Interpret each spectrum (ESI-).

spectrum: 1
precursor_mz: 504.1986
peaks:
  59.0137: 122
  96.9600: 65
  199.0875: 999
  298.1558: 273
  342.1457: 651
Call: Ion formula probably C24H30N3O9-. Collision energy 27.5.
Assigned peaks: 59.0137 = C2H3O2-; 199.0875 = C12H11N2O-; 298.1558 = C17H20N3O2-; 342.1457 = C18H20N3O4-

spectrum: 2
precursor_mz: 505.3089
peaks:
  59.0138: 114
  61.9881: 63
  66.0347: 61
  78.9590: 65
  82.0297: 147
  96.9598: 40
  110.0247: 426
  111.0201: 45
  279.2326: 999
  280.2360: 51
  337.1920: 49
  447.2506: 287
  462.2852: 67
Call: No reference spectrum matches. No formula scored well. Fragments with one fitting formula: 110.0247 C5H4NO2-, 82.0297 C4H4NO-, 66.0347 C4H4N-, 59.0138 C2H3O2-. Collision energy 27.5.

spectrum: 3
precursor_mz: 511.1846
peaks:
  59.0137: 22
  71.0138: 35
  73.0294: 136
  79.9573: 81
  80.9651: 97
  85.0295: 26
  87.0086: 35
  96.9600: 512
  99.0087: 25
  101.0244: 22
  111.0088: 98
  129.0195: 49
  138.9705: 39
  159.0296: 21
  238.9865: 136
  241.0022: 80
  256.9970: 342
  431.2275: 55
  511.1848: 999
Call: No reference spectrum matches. Ranked ion formulas (unconfirmed): C21H35O12S- (score 0.25, explains 93%). Losses from the precursor: SO3 to 431.2275. Fragments with one fitting formula: 129.0195 C5H5O4-, 111.0088 C5H3O3-, 87.0086 C3H3O3-, 85.0295 C4H5O2-, 73.0294 C3H5O2-, 71.0138 C3H3O2-. Collision energy 27.5.

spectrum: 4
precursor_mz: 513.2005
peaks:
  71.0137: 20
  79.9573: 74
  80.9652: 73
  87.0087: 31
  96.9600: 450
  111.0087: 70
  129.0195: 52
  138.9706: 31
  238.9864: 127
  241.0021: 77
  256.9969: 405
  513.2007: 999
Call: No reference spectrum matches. No formula scored well. Fragments with one fitting formula: 129.0195 C5H5O4-, 111.0087 C5H3O3-, 87.0087 C3H3O3-. Collision energy 27.5.

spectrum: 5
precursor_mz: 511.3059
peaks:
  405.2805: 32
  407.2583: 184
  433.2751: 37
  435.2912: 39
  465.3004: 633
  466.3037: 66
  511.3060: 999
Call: Ion formula probably C31H43O6-. Collision energy 27.5.

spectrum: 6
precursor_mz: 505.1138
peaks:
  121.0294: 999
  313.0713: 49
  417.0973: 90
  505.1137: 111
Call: Ion formula probably C27H21O10-. Collision energy 27.5.
Assigned peaks: 121.0294 = C7H5O2-; 505.1137 = precursor

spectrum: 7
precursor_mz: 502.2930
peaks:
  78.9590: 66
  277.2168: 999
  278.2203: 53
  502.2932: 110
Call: C25H45NO7P-; most likely C25H46NO7P as [M-H]-. No structure assigned. Collision energy 27.5.

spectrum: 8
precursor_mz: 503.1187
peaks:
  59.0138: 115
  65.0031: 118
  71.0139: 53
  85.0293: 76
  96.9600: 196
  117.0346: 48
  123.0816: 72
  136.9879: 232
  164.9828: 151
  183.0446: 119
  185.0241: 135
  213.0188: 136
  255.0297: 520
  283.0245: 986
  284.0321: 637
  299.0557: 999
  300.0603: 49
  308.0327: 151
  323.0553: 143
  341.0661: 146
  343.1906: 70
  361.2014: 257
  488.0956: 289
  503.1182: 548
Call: [M-H]- of C24H24O12; a weak lead is Rhamnocitrin 3-(6''-acetylglucoside), COc1cc(O)c2c(=O)c(OC3OC(COC(C)=O)C(O)C(O)C3O)c(-c3ccc(O)cc3)oc2c1 or something close to it. Collision energy 27.5.
Assigned peaks: 59.0138 = C2H3O2-; 65.0031 = C4HO-; 71.0139 = C3H3O2-; 85.0293 = C4H5O2-; 117.0346 = C8H5O-; 123.0816 = C8H11O-; 183.0446 = C12H7O2-; 299.0557 = C16H11O6-; 488.0956 = C23H20O12-•; 503.1182 = precursor
Chance of each structure for C24H24O12 [M-H]-: 5% Rhamnocitrin 3-(6''-acetylglucoside), COc1cc(O)c2c(=O)c(OC3OC(COC(C)=O)C(O)C(O)C3O)c(-c3ccc(O)cc3)oc2c1; 5% COc1ccc(-c2oc3cc(O)cc(O)c3c(=O)c2OC2OC(COC(C)=O)C(O)C(O)C2O)cc1 (in silico); 4% COc1ccc(-c2oc3cc(OC4OC(COC(C)=O)C(O)C(O)C4O)cc(O)c3c(=O)c2O)cc1; 86% not listed

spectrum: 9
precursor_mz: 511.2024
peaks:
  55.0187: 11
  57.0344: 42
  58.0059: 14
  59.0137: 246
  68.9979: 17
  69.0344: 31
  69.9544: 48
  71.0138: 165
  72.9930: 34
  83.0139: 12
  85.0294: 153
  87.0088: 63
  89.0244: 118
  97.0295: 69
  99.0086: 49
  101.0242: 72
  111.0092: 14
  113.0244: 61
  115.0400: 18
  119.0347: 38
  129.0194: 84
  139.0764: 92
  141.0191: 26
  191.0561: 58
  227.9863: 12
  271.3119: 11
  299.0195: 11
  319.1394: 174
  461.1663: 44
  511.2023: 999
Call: Ion formula probably C21H35O14-. Collision energy 27.5.
Assigned peaks: 55.0187 = C3H3O-; 57.0344 = C3H5O-; 59.0137 = C2H3O2-; 68.9979 = C3HO2-; 69.0344 = C4H5O-; 71.0138 = C3H3O2-; 72.9930 = C2HO3-; 83.0139 = C4H3O2-; 85.0294 = C4H5O2-; 87.0088 = C3H3O3-; 89.0244 = C3H5O3-; 97.0295 = C5H5O2-; 99.0086 = C4H3O3-; 101.0242 = C4H5O3-; 111.0092 = C5H3O3-; 113.0244 = C5H5O3-; 115.0400 = C5H7O3-; 119.0347 = C4H7O4-; 129.0194 = C5H5O4-; 139.0764 = C8H11O2-; 141.0191 = C6H5O4-; 191.0561 = C7H11O6-; 461.1663 = C20H29O12-; 511.2023 = precursor

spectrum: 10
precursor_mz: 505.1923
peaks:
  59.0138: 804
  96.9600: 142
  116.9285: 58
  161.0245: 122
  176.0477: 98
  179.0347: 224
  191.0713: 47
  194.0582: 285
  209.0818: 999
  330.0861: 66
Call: [M+CH3COO]- of C20H30O11; a weak lead is COc1cc(C=CCO)cc(OC)c1OC(CO)COC1OC(CO)C(O)C(O)C1O or something close to it. Collision energy 27.5.
Assigned peaks: 59.0138 = C2H3O2-; 161.0245 = C9H5O3-; 179.0347 = C9H7O4-; 191.0713 = C11H11O3-; 194.0582 = C10H10O4-•; 209.0818 = C11H13O4-
Chance of each structure for C20H30O11 [M+CH3COO]-: 59% COc1cc(C=CCO)cc(OC)c1OC(CO)COC1OC(CO)C(O)C(O)C1O; 41% not listed

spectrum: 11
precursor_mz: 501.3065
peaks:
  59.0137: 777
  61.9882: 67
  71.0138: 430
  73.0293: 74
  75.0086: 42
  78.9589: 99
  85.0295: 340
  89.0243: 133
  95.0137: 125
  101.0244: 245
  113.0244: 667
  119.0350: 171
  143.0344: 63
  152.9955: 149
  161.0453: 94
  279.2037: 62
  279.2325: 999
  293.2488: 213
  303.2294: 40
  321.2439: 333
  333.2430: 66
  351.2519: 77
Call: C26H45O9-; most likely C24H42O7 as [M+CH3COO]-. No structure assigned. Collision energy 27.5.
Assigned peaks: 59.0137 = C2H3O2-; 71.0138 = C3H3O2-; 73.0293 = C3H5O2-; 75.0086 = C2H3O3-; 85.0295 = C4H5O2-; 89.0243 = C3H5O3-; 95.0137 = C5H3O2-; 101.0244 = C4H5O3-; 113.0244 = C5H5O3-; 119.0350 = C4H7O4-; 143.0344 = C6H7O4-; 161.0453 = C6H9O5-; 293.2488 = C19H33O2-; 321.2439 = C20H33O3-

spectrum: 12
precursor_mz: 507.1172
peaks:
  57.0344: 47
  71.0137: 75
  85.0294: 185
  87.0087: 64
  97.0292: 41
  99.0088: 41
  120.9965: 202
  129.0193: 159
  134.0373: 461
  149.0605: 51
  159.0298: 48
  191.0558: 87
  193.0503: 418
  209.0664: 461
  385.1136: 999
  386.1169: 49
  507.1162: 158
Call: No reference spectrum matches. No formula scored well. Fragments with one fitting formula: 87.0087 C3H3O3-, 85.0294 C4H5O2-, 71.0137 C3H3O2-. Collision energy 27.5.

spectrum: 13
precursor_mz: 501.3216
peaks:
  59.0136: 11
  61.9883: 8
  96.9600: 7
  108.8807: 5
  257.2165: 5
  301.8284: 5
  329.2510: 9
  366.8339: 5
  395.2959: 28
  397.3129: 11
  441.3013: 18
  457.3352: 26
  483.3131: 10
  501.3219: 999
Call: Ion formula probably C30H45O6-. Collision energy 27.5.
Assigned peaks: 59.0136 = C2H3O2-; 395.2959 = C27H39O2-; 397.3129 = C27H41O2-; 441.3013 = C28H41O4-; 483.3131 = C30H43O5-; 501.3219 = precursor

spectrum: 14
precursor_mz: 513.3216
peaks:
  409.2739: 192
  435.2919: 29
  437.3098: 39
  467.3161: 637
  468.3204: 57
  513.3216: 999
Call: Ion formula probably C31H45O6-. Collision energy 27.5.
Assigned peaks: 435.2919 = C29H39O3-; 467.3161 = C30H43O4-; 513.3216 = precursor

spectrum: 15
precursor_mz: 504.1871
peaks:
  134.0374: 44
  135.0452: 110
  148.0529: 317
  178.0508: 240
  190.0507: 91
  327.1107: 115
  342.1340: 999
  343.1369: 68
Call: C25H30NO10-; most likely C25H31NO10 as [M-H]-. No structure assigned. Collision energy 27.5.

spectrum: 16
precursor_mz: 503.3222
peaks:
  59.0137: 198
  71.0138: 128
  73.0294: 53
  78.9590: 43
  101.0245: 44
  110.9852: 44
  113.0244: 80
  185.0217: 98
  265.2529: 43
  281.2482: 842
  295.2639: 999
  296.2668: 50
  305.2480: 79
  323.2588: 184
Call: Ion formula probably C26H47O9-. Collision energy 27.5.
Assigned peaks: 59.0137 = C2H3O2-; 71.0138 = C3H3O2-; 73.0294 = C3H5O2-; 101.0245 = C4H5O3-; 113.0244 = C5H5O3-; 281.2482 = C18H33O2-; 323.2588 = C20H35O3-

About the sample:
Study organism: Bassia scoparia
Mass spectrometer: Q Exactive
Project: Reference metabolome of Bassia scoparia, several tissues, redundant spectra removed
